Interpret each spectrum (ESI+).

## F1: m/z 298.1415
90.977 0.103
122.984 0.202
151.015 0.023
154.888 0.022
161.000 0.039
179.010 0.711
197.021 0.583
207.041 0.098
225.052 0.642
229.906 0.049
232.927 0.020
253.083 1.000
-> Ranked ion formulas (unconfirmed): C11H25NO6P+ (score 0.14, explains 55%). Losses from the precursor: C2H7N to 253.083. Retention time: 175 s.

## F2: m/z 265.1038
118.032 0.254 C4H8NOS+ (loss of C6H13NOS)
146.063 1.000 C6H12NOS+ (loss of C4H9NOS)
206.085 0.021
-> Ion formula probably C10H21N2O2S2+. Estimated probability 0.66. Retention time: 224 s.
Structure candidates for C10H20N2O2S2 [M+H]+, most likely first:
- N-[2-(2-acetamidoethyldisulfanyl)ethyl]-2-methylpropanamide, CC(=O)NCCSSCCNC(=O)C(C)C: 0.45
- something else: 0.55

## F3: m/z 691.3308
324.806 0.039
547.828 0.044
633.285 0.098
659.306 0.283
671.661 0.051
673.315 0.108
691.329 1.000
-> Ion formula C34H52NaO13+; adduct and structure open. Another ion of the same compound would help confirm this. Retention time: 368 s.

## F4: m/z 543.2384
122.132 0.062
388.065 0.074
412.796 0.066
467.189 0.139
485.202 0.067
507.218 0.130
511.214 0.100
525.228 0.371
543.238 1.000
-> Ranked ion formulas (unconfirmed): C28H40NaO7S+ (score 0.10, explains 71%). Losses from the precursor: H2O to 525.228, CH4O to 511.214, 2 H2O to 507.218. Retention time: 384 s.

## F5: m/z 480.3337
81.070 0.284 C6H9+
93.070 0.163 C7H9+
95.086 0.291 C7H11+
107.086 0.228 C8H11+
109.102 0.215 C8H13+
119.086 0.144 C9H11+
121.101 0.264 C9H13+
123.117 0.156 C9H15+
133.101 0.168 C10H13+
135.117 0.137 C10H15+
145.102 0.118 C11H13+
147.117 0.220 C11H15+
149.133 0.165 C11H17+
159.117 0.151 C12H15+
173.132 0.153 C13H17+
355.227 0.183
377.247 0.291 C26H33O2+ (loss of CH13NO4)
387.253 0.453 C24H35O4+ (loss of C3H11NO2)
395.258 0.642 C26H35O3+ (loss of CH11NO3)
401.268 0.146 C25H37O4+ (loss of C2H9NO2)
413.269 1.000 C26H37O4+ (loss of CH9NO2)
431.278 0.179 C26H39O5+ (loss of CH7NO)
-> Ion formula probably C27H46NO6+. Estimated probability 0.55. Retention time: 408 s.

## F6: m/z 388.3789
81.071 0.208 C6H9+
83.086 0.195 C6H11+
89.061 0.142
95.086 0.490 C7H11+
97.102 0.180 C7H13+
109.101 0.592 C8H13+
111.117 0.173 C8H15+
123.117 0.543 C9H15+
127.112 0.200 C8H15O+
133.085 0.086
135.117 0.106 C10H15+
137.132 0.275 C10H17+
141.128 0.088 C9H17O+
149.133 0.135 C11H17+
151.148 0.424 C11H19+
165.165 0.214 C12H21+
183.176 0.087
207.211 0.106 C15H27+ (loss of C8H23NO3)
227.199 0.101
289.289 1.000 C21H37+ (loss of C2H13NO3)
307.300 0.783 C21H39O+ (loss of C2H11NO2)
325.310 0.151 C21H41O2+ (loss of C2H9NO)
-> Ion formula probably C23H50NO3+. Estimated probability 0.76. Retention time: 414 s.

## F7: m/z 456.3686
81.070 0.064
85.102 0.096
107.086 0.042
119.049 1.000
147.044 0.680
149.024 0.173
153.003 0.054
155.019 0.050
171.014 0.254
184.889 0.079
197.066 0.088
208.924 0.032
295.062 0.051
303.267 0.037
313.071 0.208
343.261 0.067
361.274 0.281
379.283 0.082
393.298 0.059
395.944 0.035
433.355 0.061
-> Fragments with one fitting formula: 85.102 C6H13+, 81.070 C6H9+. Retention time: 420 s.

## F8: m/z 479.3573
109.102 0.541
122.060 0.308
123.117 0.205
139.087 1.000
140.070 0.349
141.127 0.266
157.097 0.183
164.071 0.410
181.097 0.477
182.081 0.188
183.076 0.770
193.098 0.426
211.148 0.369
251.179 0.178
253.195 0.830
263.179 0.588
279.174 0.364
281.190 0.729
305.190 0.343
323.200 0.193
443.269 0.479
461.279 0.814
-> Ion formula probably C28H48NO5+. What was isolated is the M+1 isotope of that ion. Retention time: 434 s.

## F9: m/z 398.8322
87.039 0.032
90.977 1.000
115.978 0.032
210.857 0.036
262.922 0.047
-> Reads as inorganic or metal-containing ion. Estimated probability 0.65. Retention time: 626 s.

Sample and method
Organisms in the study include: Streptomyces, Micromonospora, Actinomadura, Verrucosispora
Acquired on: Q Exactive
Study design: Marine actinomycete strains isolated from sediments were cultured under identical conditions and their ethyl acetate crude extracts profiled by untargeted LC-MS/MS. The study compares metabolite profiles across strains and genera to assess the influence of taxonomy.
Strain: PTE-059
Method: Q Exactive, C18, positive mode
Time: 7 days
Medium: medium A1
Extract: ethyl acetate
Material: bacterial culture crude extract
Title: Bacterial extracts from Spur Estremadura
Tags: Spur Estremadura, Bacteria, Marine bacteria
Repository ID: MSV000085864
